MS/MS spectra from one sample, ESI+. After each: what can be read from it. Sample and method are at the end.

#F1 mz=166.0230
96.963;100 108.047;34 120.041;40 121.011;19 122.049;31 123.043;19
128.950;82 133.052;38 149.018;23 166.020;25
Not annotated. RT = 1.1 min

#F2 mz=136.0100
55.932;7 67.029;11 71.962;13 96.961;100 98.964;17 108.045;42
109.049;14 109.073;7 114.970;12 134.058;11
Small ions: 67.029 C3H3N2+. RT = 1.1 min

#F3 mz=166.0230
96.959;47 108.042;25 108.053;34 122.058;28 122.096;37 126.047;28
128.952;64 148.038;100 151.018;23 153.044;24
No annotation. RT = 1.1 min

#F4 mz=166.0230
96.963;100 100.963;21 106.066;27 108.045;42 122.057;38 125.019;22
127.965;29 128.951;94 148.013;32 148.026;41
Neutral losses: H2O to 148.013. RT = 1.1 min

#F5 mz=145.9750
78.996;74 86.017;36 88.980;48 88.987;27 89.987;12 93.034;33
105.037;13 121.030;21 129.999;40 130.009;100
No confident match or formula. RT = 1.1 min

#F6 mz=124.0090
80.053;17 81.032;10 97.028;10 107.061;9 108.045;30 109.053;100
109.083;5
Unassigned. RT = 1.1 min

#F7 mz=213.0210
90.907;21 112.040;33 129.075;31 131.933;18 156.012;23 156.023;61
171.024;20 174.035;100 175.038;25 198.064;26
Unknown. RT = 1.2 min

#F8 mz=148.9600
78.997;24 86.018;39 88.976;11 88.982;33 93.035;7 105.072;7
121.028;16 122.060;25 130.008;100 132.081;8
Unknown. RT = 1.2 min

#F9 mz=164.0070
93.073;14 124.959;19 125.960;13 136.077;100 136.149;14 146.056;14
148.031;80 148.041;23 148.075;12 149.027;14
Unassigned. RT = 1.2 min

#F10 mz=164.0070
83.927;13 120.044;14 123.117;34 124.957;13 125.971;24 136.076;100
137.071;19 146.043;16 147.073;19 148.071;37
No confident match or formula. RT = 1.2 min

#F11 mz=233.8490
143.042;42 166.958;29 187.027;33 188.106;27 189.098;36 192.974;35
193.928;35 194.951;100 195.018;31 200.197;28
Ion formula probably C4BrCl2NNa+. Some main peaks are unassigned, so the spectrum may be mixed. RT = 1.3 min

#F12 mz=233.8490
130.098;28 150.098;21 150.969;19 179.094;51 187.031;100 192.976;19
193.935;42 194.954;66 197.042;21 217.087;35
Ion formula probably C4BrCl2NNa+. Some main peaks are unassigned, so the spectrum may be mixed. RT = 1.3 min

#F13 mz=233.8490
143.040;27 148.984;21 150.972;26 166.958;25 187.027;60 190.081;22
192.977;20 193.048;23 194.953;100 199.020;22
Ion formula probably C4BrCl2NNa+. Some main peaks are unassigned, so the spectrum may be mixed. RT = 1.3 min

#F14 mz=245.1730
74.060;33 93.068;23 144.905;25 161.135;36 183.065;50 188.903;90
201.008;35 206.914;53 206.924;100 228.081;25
No confident match or formula. RT = 1.3 min

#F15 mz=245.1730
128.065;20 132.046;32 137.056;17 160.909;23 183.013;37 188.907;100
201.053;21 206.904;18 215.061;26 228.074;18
Unknown. RT = 1.3 min

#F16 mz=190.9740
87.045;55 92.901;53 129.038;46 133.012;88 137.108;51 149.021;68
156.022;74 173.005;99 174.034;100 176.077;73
No confident match or formula. RT = 1.4 min

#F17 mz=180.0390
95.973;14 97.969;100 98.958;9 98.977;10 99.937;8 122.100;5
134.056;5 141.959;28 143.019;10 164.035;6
Likely inorganic or metal-containing ion. Estimated probability 0.80. RT = 1.4 min

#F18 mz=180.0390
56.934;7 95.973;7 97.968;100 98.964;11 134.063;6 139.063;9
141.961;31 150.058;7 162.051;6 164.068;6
Likely inorganic or metal-containing ion. Estimated probability 0.80. RT = 1.4 min

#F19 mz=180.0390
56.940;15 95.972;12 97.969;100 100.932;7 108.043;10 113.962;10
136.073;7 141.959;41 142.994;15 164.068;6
Likely inorganic or metal-containing ion. Estimated probability 0.80. RT = 1.4 min

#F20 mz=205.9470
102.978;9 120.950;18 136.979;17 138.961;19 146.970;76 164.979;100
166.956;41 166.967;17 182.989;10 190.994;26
Likely inorganic or metal-containing ion. A better scan would help confirm this. Estimated probability 0.77. RT = 1.4 min

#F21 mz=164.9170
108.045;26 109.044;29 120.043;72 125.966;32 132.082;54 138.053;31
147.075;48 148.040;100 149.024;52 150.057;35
No confident match or formula. RT = 1.4 min

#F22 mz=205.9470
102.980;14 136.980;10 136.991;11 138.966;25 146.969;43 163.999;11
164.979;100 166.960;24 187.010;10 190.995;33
Likely inorganic or metal-containing ion. Estimated probability 0.80. RT = 1.4 min

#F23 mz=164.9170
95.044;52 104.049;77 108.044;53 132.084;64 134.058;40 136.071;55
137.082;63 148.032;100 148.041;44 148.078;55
No confident match or formula. RT = 1.4 min

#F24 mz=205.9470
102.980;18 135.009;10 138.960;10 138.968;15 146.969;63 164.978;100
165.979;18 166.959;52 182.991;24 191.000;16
Likely inorganic or metal-containing ion. Estimated probability 0.80. RT = 1.4 min

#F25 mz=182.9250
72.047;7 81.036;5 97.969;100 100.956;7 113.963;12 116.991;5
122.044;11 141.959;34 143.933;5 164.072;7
Likely inorganic or metal-containing ion. Estimated probability 0.80. RT = 1.5 min

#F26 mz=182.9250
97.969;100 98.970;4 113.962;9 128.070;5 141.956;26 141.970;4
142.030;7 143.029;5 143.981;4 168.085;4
Likely inorganic or metal-containing ion. Estimated probability 0.80. RT = 1.5 min

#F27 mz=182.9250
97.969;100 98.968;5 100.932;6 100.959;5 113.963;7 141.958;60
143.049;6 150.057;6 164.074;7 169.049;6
Likely inorganic or metal-containing ion. Estimated probability 0.80. RT = 1.5 min

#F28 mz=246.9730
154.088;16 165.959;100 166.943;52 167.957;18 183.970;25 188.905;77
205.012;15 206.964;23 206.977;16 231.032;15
Likely inorganic or metal-containing ion. Estimated probability 0.65. RT = 1.5 min

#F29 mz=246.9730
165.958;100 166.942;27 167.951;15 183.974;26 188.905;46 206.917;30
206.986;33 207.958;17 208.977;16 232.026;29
Likely inorganic or metal-containing ion. Estimated probability 0.65. RT = 1.5 min

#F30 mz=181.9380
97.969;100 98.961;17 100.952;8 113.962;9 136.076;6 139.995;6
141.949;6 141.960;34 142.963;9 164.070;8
Likely inorganic or metal-containing ion. Estimated probability 0.65. RT = 1.5 min

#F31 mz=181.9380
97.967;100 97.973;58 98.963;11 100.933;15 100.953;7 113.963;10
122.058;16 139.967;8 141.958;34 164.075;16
Likely inorganic or metal-containing ion. Estimated probability 0.65. RT = 1.5 min

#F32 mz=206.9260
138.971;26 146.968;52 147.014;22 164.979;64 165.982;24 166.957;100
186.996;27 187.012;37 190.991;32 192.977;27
Unknown. RT = 1.5 min

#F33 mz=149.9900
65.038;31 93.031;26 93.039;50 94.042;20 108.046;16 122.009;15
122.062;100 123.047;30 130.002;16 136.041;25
No confident match or formula. RT = 1.5 min

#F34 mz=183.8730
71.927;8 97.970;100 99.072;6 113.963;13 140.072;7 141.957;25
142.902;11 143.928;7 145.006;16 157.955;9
Likely inorganic or metal-containing ion. Estimated probability 0.80. RT = 1.5 min

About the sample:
Organism: Lecanicillium psalliotae
MS platform: Xevo TQ MS
Sample metadata: medium: coffee; strain: H35
Study: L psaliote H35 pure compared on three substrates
Tags: Hyperparasite fungi
MassIVE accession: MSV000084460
